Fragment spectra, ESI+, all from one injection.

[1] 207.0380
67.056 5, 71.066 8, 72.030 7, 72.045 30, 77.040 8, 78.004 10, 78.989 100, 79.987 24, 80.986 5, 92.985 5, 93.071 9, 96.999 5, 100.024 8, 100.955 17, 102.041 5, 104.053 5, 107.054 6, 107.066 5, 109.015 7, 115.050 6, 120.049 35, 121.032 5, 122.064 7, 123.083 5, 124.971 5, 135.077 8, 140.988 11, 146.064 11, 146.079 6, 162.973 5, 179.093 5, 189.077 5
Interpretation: Fragments with one fitting formula: 72.045 C3H6NO+. No formula scored well. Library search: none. Retention time: 8.8 min.

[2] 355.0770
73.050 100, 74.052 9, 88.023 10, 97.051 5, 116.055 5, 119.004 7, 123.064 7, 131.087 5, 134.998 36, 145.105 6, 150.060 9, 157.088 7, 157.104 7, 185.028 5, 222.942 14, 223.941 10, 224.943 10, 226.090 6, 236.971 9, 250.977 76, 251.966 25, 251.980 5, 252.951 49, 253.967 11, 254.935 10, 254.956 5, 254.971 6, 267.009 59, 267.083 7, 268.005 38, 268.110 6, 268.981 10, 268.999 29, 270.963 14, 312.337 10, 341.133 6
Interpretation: Likely inorganic or metal-containing ion. A better scan would help confirm this. (p = 0.78). Retention time: 14.9 min.

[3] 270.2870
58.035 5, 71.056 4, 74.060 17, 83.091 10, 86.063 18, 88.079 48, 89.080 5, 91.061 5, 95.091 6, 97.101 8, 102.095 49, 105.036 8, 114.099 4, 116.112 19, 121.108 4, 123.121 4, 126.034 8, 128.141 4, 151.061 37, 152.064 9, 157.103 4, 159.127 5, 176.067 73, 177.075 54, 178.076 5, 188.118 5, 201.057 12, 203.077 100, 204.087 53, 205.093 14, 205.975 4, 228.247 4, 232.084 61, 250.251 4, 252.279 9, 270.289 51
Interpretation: No formula scored well. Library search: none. Retention time: 9.7 min.

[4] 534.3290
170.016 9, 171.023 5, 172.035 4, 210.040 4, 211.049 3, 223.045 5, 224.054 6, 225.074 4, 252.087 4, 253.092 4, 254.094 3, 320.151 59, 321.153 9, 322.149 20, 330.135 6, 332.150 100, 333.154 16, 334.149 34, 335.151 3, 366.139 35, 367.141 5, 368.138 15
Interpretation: Tentative formulas, best first: C30H48NO5S+, score 0.44. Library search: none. Retention time: 15.2 min.

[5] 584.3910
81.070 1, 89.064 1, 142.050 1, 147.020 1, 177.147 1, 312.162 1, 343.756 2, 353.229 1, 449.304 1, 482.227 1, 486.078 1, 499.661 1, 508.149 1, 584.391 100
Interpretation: Fragments with one fitting formula: 142.050 C6H8NO3+, 81.070 C6H9+. No formula scored well. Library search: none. Retention time: 10.6 min.

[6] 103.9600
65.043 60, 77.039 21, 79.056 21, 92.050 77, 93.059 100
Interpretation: No formula scored well. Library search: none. Retention time: 15.3 min.

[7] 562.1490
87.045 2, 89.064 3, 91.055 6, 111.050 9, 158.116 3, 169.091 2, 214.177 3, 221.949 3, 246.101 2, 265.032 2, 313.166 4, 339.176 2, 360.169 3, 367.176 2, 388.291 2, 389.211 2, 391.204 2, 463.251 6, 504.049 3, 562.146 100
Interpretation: Fragments with one fitting formula: 91.055 C7H7+, 87.045 C4H7O2+. Possible markers: 91.055 (benzyl or tropylium). No formula scored well. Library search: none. Retention time: 10.7 min.

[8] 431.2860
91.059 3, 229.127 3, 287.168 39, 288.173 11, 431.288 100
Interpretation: Tentative formulas, best first: C23H43O5S+, score 0.54. The first would be C23H42O5S as [M+H]+. Under C23H43O5S+: assigned ions: 287.168 C15H27O3S+, 229.127 C12H21O2S+, 91.059 C4H11S+. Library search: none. Retention time: 10.3 min.

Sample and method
Organism or sample type: Bacillus velezensis and Burkholderia glumae
Mass spectrometer: Xevo G2 Q-Tof
Preparation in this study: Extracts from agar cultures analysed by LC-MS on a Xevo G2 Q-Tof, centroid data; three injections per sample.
Run details: treatment: co-culture with B. glumae; setting: interaction zone
Dataset: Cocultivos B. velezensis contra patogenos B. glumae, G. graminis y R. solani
